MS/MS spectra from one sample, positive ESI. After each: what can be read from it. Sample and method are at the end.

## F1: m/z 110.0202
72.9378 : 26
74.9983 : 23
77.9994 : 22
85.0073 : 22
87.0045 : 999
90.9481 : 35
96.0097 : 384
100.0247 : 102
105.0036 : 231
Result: Reads as magnesium adduct ion (MgC2H4N3O+). Retention time: 42.3 min.

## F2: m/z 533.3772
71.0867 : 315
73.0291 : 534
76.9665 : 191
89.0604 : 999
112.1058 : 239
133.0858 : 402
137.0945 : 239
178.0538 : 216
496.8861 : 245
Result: Fragments with one fitting formula: 133.0858 C6H13O3+, 89.0604 C4H9O2+, 73.0291 C3H5O2+. Retention time: 43.8 min.

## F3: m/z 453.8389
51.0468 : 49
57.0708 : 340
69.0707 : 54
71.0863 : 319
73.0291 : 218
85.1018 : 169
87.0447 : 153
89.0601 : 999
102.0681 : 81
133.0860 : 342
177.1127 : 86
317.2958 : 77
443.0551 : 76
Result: Fragments with one fitting formula: 133.0860 C6H13O3+, 89.0601 C4H9O2+, 87.0447 C4H7O2+, 85.1018 C6H13+, 73.0291 C3H5O2+. Retention time: 44.1 min.

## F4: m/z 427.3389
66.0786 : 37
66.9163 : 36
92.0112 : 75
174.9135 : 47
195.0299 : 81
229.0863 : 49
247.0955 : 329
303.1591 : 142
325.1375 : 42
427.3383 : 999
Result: Tentative composition C23H48NaO5+. This ion alone may not settle the call. Retention time: 44.7 min.

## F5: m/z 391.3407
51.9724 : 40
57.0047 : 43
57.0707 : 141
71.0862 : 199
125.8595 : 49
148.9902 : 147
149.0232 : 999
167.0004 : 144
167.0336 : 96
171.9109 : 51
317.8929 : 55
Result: Tentative composition C22H47O5+. Retention time: 45.2 min.

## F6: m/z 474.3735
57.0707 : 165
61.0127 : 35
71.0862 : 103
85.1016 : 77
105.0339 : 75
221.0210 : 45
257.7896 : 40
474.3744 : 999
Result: Fragments with one fitting formula: 85.1016 C6H13+, 71.0862 C5H11+. Retention time: 45.7 min.

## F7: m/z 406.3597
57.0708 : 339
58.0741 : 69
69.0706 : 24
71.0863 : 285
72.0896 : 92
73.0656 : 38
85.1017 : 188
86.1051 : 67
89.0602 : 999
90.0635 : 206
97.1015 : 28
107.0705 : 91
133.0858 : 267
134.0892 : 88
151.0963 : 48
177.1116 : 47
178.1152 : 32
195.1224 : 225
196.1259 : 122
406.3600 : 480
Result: Tentatively 2-[2-[2-(2-pentadecoxyethoxy)ethoxy]ethoxy]ethanol, CCCCCCCCCCCCCCCOCCOCCOCCOCCO or a related isomer (C23H48O5, [M+H]+). Class: Organooxygen compounds. What was isolated is the M+1 isotope of that ion. Retention time: 45.7 min.

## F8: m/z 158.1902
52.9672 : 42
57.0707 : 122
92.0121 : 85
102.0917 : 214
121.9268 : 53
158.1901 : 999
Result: Ion formula C10H24N+; adduct and structure open. Retention time: 47.5 min.

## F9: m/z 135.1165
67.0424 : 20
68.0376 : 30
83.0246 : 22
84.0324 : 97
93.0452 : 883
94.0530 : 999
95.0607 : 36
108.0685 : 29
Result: Ion formula C10H15+; adduct and structure open. This ion alone may not settle the call. Some main peaks are unassigned, so the spectrum may be mixed. Retention time: 54.9 min.

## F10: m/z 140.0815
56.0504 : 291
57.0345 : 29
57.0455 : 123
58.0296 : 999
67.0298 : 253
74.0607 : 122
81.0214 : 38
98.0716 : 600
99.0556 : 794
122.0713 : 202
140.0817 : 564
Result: Losses from the precursor: H2O to 122.0713, C2H2O to 98.0716. Fragments with one fitting formula: 122.0713 C6H8N3+, 99.0556 C4H7N2O+, 98.0716 C4H8N3+, 74.0607 C3H8NO+. Retention time: 54.9 min.

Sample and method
MS platform: Q Exactive
Sample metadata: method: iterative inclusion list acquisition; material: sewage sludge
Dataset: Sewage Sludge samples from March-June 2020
